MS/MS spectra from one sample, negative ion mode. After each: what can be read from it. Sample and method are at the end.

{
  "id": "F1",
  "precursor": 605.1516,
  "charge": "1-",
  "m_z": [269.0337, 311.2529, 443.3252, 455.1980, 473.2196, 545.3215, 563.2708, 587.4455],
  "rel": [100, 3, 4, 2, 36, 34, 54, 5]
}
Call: Tentative composition C28H29O15-. This scan alone may not settle the call. Much of the strong signal is not assigned to this ion. RT 5691 s. CE 35.

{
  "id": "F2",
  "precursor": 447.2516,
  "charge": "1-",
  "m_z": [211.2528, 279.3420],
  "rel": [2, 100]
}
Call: Tentative composition C22H40O7P-. This scan alone may not settle the call. Much of the strong signal is not assigned to this ion. RT 5764 s. CE 35.

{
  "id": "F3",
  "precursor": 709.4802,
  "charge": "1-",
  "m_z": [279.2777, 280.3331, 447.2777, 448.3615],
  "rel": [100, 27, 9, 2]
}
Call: Composition C40H70O8P-; not identified further. This scan alone may not settle the call. Much of the strong signal is not assigned to this ion. RT 5769 s. CE 35.

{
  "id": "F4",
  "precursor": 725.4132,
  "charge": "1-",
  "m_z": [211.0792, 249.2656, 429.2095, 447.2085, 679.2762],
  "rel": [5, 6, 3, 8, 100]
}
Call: Tentative composition C38H61O13-. This scan alone may not settle the call. Much of the strong signal is not assigned to this ion. RT 5706 s. CE 35.

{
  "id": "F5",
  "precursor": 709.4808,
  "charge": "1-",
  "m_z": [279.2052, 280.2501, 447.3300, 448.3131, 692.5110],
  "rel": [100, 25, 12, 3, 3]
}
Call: Tentative composition C40H70O8P-. This scan alone may not settle the call. Much of the strong signal is not assigned to this ion. RT 5650 s. CE 35.

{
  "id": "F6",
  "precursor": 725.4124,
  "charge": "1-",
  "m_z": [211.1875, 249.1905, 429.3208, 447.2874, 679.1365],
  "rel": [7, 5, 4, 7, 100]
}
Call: Tentative composition C38H61O13-. This scan alone may not settle the call. Much of the strong signal is not assigned to this ion. RT 5727 s. CE 35.

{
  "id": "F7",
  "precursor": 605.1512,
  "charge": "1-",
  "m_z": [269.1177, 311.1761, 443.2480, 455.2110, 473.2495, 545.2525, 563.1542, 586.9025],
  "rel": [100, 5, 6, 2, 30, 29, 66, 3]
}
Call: Tentative composition C28H29O15-. This scan alone may not settle the call. Much of the strong signal is not assigned to this ion. RT 5634 s. CE 35.

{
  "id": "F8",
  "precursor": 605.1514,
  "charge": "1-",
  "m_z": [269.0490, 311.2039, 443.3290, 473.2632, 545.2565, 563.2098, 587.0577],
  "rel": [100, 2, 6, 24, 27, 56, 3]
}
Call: Tentative composition C28H29O15-. This scan alone may not settle the call. Much of the strong signal is not assigned to this ion. RT 5790 s. CE 35.

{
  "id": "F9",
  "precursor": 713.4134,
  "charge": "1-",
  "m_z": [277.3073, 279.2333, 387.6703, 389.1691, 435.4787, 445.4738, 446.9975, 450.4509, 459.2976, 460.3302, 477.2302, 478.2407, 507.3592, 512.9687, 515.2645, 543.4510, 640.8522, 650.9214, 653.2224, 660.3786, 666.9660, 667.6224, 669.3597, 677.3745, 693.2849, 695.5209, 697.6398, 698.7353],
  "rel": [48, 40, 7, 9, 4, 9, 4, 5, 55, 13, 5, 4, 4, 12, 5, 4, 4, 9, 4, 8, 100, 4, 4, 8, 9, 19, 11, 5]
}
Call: Tentative composition C37H61O13-. This scan alone may not settle the call. Much of the strong signal is not assigned to this ion. RT 5790 s. CE 35.

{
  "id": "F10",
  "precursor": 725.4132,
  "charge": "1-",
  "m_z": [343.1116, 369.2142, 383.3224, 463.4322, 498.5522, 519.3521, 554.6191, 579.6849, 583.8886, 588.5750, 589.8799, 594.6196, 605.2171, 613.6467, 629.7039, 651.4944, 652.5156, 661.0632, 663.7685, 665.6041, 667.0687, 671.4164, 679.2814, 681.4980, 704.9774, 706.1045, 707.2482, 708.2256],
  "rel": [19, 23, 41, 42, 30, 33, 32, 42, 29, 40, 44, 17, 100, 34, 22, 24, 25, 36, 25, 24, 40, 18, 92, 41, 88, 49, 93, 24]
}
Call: Tentative composition C38H61O13-. This scan alone may not settle the call. Much of the strong signal is not assigned to this ion. RT 5668 s. CE 35.

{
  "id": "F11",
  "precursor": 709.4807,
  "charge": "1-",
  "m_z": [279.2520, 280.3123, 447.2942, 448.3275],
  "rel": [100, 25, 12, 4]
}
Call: Tentative composition C40H70O8P-. This scan alone may not settle the call. Much of the strong signal is not assigned to this ion. RT 5678 s. CE 35.

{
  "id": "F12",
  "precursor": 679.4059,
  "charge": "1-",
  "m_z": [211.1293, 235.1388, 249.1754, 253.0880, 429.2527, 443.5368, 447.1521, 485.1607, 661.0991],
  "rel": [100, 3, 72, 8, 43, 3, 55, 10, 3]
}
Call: Tentative composition C37H59O11-. This ion alone may not settle the call. Much of the strong signal is not assigned to this ion. RT 5690 s. CE 35.

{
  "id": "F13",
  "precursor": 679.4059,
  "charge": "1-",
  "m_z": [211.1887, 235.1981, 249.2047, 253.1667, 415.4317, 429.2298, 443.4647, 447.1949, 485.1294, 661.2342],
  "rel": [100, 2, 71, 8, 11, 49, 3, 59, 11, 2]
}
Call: Tentative composition C37H59O11-. This scan alone may not settle the call. Much of the strong signal is not assigned to this ion. RT 5716 s. CE 35.

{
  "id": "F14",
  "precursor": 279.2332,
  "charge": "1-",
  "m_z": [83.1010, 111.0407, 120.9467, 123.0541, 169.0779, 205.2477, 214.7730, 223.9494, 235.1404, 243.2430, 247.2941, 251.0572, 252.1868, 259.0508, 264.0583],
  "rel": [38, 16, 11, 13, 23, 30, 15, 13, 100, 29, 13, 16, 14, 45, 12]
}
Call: Tentative composition C18H31O2-. This scan alone may not settle the call. Much of the strong signal is not assigned to this ion. RT 5781 s. CE 35.

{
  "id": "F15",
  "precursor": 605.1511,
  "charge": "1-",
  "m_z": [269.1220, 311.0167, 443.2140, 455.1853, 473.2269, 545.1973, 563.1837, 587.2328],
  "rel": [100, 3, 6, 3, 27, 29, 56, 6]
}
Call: Tentative composition C28H29O15-. This scan alone may not settle the call. Much of the strong signal is not assigned to this ion. RT 5769 s. CE 35.

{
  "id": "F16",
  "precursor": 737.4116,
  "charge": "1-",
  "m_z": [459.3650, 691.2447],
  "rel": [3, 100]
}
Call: Tentative composition C39H61O13-. This ion alone may not settle the call. Much of the strong signal is not assigned to this ion. RT 5747 s. CE 35.

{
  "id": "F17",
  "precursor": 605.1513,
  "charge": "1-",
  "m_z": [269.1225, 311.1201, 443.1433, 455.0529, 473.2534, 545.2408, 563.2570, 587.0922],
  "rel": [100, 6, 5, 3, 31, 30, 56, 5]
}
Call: Tentative composition C28H29O15-. This scan alone may not settle the call. Much of the strong signal is not assigned to this ion. RT 5667 s. CE 35.

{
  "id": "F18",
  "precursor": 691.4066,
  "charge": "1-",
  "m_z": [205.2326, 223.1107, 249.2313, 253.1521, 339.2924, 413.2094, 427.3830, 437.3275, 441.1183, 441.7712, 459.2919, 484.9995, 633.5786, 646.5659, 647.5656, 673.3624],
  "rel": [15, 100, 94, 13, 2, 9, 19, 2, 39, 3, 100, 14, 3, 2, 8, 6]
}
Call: Tentative composition C38H59O11-. This scan alone may not settle the call. RT 5751 s. CE 35.

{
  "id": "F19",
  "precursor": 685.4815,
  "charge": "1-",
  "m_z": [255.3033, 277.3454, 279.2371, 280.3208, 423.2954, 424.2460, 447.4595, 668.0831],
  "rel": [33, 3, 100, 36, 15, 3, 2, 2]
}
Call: Tentative composition C38H70O8P-. This scan alone may not settle the call. Much of the strong signal is not assigned to this ion. RT 5777 s. CE 35.

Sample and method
Listed for the study as a whole: Petroselinum crispum, blank sample
Instrument: LTQ-FT (Thermo Fisher Scientific)
This injection: organism: Petroselinum crispum; tissue: shoot; cultivar: Paramount; treatment: greenhouse grown, 15N labeled
Project: LC-MS analysis of parsley
Repository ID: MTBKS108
